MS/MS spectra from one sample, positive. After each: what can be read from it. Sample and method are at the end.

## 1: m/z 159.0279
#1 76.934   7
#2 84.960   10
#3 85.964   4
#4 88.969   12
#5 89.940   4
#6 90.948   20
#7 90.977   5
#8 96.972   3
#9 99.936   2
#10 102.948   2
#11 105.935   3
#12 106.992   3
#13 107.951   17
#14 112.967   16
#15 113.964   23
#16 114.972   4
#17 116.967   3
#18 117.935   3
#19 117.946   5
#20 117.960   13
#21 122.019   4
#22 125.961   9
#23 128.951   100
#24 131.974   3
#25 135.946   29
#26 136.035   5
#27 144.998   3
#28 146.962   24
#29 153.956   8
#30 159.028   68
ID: Reads as inorganic or metal-containing ion. Confidence 0.80. It comes off at 0.7 min.

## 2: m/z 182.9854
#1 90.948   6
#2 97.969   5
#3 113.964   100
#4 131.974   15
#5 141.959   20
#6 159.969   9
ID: Reads as inorganic or metal-containing ion. Confidence 0.80. It comes off at 0.7 min.

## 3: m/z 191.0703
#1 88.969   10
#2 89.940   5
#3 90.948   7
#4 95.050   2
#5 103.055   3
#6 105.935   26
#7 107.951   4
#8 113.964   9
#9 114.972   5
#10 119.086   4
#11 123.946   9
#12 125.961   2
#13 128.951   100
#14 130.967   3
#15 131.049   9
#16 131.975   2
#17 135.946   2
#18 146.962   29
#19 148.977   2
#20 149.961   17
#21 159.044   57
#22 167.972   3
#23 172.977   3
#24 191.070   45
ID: Ion formula C11H11O3+; adduct and structure open. Much of the strong signal is not assigned to this ion. It comes off at 0.8 min.

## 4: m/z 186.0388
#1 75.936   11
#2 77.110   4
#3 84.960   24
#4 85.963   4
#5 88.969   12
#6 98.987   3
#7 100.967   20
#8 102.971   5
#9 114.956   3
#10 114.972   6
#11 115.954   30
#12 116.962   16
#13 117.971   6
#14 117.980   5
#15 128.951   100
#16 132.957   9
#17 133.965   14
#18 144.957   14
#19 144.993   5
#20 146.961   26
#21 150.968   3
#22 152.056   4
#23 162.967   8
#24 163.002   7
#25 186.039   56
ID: Reads as inorganic or metal-containing ion. Confidence 0.80. It comes off at 0.8 min.

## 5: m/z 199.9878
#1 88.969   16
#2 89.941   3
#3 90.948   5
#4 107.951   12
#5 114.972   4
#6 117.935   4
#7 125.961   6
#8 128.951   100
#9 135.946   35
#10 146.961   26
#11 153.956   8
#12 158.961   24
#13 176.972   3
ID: Reads as inorganic or metal-containing ion. Confidence 0.80. It comes off at 0.9 min.

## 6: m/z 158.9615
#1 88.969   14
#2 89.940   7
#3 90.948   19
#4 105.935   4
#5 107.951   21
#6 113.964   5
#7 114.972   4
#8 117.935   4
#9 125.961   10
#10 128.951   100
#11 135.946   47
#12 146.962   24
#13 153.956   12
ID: Reads as inorganic or metal-containing ion. Confidence 0.80. It comes off at 1.2 min.

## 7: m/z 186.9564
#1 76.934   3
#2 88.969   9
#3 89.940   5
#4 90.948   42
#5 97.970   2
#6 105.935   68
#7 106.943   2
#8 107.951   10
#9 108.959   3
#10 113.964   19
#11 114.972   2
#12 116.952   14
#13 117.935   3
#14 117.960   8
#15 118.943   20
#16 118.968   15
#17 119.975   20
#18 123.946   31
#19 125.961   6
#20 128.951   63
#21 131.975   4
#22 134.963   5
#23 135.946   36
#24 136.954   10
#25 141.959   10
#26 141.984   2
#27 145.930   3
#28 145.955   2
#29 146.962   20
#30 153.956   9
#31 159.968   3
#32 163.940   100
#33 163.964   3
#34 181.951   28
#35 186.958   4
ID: Reads as inorganic or metal-containing ion. Confidence 0.80. It comes off at 1.2 min.

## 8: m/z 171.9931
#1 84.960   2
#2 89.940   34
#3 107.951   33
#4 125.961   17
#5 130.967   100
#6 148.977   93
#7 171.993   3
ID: Reads as inorganic or metal-containing ion. Confidence 0.80. It comes off at 1.3 min.

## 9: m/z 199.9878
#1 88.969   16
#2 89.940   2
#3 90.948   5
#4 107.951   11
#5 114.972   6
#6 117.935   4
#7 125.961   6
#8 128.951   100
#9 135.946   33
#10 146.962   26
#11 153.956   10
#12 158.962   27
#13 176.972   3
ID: Reads as inorganic or metal-containing ion. Confidence 0.80. It comes off at 1.3 min.

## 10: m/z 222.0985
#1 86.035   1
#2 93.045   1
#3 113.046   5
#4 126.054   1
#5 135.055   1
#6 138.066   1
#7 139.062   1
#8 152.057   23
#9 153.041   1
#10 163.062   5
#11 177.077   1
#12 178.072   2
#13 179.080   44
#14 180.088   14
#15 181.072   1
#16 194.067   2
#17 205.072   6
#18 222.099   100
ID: [M+H]+ of C9H11N5O2, probably 6-Acetylhomopterin, CC(=O)C1=Nc2c(nc(N)[nH]c2=O)NCC1. Confidence 0.72. It comes off at 1.6 min.
Chance of each structure for C9H11N5O2 [M+H]+: 6-Acetylhomopterin, CC(=O)C1=Nc2c(nc(N)[nH]c2=O)NCC1 (0.72) | other (0.28)
Assigned peaks: 152.057 C5H6N5O+ (C4H6O lost) | 163.062 C7H7N4O+ (C2H5NO lost) | 179.080 C7H9N5O+• | 180.088 C7H10N5O+ (C2H2O lost) | 194.067 C7H8N5O2+ (C2H4 lost) | 205.072 C9H9N4O2+ (NH3 lost) | 222.099 C9H12N5O2+ (precursor)

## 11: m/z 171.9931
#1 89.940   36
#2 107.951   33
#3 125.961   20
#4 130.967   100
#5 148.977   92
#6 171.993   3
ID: Reads as inorganic or metal-containing ion. Confidence 0.80. It comes off at 1.9 min.

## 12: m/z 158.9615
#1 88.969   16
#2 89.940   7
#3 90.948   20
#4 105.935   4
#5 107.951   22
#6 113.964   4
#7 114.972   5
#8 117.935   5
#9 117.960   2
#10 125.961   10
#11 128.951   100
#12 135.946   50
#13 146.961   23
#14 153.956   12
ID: Reads as inorganic or metal-containing ion. Confidence 0.80. It comes off at 1.9 min.

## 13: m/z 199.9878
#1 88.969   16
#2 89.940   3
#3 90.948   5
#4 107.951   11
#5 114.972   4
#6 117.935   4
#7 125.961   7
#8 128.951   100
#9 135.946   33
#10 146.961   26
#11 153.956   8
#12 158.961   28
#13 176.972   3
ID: Reads as inorganic or metal-containing ion. Confidence 0.80. It comes off at 1.9 min.

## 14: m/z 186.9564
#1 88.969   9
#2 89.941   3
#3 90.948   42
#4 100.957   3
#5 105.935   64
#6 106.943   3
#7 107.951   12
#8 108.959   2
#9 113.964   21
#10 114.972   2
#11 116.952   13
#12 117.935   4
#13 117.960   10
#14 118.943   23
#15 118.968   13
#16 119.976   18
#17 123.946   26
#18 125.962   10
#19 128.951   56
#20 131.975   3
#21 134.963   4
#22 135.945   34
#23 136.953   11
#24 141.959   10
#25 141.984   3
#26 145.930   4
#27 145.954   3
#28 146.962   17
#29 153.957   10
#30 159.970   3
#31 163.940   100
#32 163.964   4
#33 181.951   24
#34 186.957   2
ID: Reads as inorganic or metal-containing ion. Confidence 0.80. It comes off at 1.9 min.

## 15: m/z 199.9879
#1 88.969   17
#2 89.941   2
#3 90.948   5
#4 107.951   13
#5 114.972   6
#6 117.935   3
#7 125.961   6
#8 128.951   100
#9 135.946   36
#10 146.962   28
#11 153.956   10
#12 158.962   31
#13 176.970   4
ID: Reads as inorganic or metal-containing ion. Confidence 0.80. It comes off at 2.3 min.

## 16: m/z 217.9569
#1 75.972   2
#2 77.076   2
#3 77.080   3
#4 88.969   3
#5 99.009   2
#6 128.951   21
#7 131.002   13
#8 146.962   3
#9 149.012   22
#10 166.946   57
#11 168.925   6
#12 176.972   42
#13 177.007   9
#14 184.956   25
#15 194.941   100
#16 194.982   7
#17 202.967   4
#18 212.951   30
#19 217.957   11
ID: Reads as inorganic or metal-containing ion. Confidence 0.80. It comes off at 2.6 min.

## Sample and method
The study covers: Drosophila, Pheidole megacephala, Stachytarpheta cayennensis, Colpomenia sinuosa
MS platform: Q Exactive
Extract: methanol-water (4:1)
Latitude and longitude as deposited: 21.62 N, 158.02 W
Material: insect
Method: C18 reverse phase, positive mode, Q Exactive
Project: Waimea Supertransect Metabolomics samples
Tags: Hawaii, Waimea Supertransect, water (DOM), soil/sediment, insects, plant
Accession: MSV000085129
